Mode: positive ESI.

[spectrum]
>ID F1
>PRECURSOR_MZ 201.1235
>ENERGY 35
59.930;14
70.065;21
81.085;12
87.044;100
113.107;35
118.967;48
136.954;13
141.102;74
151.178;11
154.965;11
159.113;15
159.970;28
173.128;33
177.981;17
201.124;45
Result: [M+H]+ of C9H16N2O3; best candidate, uncertain: 2-(4-formylpiperazin-1-yl)ethyl acetate, CC(=O)OCCN1CCN(C=O)CC1. RT 729 s.
Structure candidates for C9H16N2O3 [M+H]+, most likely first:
  2-(4-formylpiperazin-1-yl)ethyl acetate, CC(=O)OCCN1CCN(C=O)CC1 0.58
  other 0.42
Fragment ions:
  70.065: C4H8N+ (loss of C5H9NO3)
  87.044: C4H7O2+ (loss of C5H10N2O)
  113.107: C6H13N2+ (loss of C3H4O3)
  141.102: C7H13N2O+ (loss of C2H4O2)
  159.113: C7H15N2O2+ (loss of C2H2O)
  173.128: C8H17N2O2+ (loss of CO)
  201.124: C9H17N2O3+ precursor

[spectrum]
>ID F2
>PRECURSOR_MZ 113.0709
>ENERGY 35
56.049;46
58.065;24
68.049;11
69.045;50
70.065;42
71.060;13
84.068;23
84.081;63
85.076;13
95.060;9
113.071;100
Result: Ion formula C5H9N2O+; adduct and structure open. The spectrum may be mixed. RT 729 s.
Fragment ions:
  56.049: C3H6N+ (loss of C2H3NO)
  58.065: C3H8N+ (loss of C2HNO)
  68.049: C4H6N+ (loss of CH3NO)
  69.045: C3H5N2+ (loss of C2H4O)
  70.065: C4H8N+ (loss of HNCO)
  71.060: C3H7N2+ (loss of C2H2O)
  85.076: C4H9N2+ (loss of CO)
  95.060: C5H7N2+ (loss of H2O)
  113.071: C5H9N2O+ precursor

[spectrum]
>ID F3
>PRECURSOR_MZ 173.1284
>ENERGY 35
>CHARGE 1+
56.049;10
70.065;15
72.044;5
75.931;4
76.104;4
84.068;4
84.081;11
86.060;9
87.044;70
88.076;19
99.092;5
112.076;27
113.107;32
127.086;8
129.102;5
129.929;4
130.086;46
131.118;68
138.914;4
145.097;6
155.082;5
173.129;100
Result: Tentatively 1-[4-(2-hydroxyethyl)piperazin-1-yl]ethanone, CC(=O)N1CCN(CCO)CC1 or a related isomer (C8H16N2O2, [M+H]+). RT 728 s.
Structure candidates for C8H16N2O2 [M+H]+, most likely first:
  1-[4-(2-hydroxyethyl)piperazin-1-yl]ethanone, CC(=O)N1CCN(CCO)CC1 0.40
  2-piperazin-1-ylethyl acetate, CC(=O)OCCN1CCNCC1 0.11
  other 0.49
Fragment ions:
  56.049: C3H6N+ (loss of C5H11NO2)
  70.065: C4H8N+ (loss of C4H9NO2)
  72.044: C3H6NO+ (loss of C5H11NO)
  84.081: C5H10N+ (loss of C3H7NO2)
  86.060: C4H8NO+ (loss of C4H9NO)
  87.044: C4H7O2+ (loss of C4H10N2)
  88.076: C4H10NO+ (loss of C4H7NO)
  99.092: C5H11N2+ (loss of C3H6O2)
  112.076: C6H10NO+ (loss of C2H7NO)
  113.107: C6H13N2+ (loss of C2H4O2)
  127.086: C6H11N2O+ (loss of C2H6O)
  129.102: C6H13N2O+ (loss of C2H4O)
  130.086: C6H12NO2+ (loss of C2H5N)
  131.118: C6H15N2O+ (loss of C2H2O)
  145.097: C6H13N2O2+ (loss of C2H4)
  173.129: C8H17N2O2+ precursor

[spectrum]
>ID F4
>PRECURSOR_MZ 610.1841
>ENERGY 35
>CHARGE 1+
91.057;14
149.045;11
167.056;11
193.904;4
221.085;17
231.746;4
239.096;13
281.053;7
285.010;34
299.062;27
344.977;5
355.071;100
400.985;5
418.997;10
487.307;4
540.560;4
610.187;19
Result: Reads as siloxane background ion. RT 729 s.

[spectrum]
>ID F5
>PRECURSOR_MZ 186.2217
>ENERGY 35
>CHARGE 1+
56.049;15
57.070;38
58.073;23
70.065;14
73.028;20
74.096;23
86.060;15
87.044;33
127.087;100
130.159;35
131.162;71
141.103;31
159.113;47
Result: Ion formula C12H28N+; adduct and structure open. Some main peaks are unassigned, so the spectrum may be mixed. RT 727 s.

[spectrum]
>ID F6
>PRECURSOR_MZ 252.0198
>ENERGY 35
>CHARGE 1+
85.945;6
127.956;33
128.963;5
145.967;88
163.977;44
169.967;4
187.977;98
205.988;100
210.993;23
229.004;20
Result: Reads as inorganic or metal-containing ion. RT 726 s.

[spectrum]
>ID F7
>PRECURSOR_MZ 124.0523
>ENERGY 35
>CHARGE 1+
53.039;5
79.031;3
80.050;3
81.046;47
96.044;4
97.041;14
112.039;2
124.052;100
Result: Tentative formulas, best first: C3H11NO2P+ 0.09. Losses from the precursor: HCN to 97.041, HNCO to 81.046. Fragments with one fitting formula: 96.044 C5H6NO+, 80.050 C5H6N+, 53.039 C4H5+. RT 729 s.

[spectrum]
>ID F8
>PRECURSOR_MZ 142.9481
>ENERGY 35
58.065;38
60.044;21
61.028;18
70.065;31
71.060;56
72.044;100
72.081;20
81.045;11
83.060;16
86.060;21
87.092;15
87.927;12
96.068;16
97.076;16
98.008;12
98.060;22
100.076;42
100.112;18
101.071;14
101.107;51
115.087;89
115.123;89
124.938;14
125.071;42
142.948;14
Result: Unassigned. The spectrum may be mixed. RT 729 s.

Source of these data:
Organism or sample type: Homo sapiens
Mass spectrometer: Thermo Orbitrap Fusion Lumos Tribrid
Study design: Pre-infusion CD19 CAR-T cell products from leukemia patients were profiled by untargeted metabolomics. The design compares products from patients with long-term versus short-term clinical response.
Method: HILIC positive mode
Material: pre-infusion CD19 CAR-T cells
Clinical group: leukemia
Run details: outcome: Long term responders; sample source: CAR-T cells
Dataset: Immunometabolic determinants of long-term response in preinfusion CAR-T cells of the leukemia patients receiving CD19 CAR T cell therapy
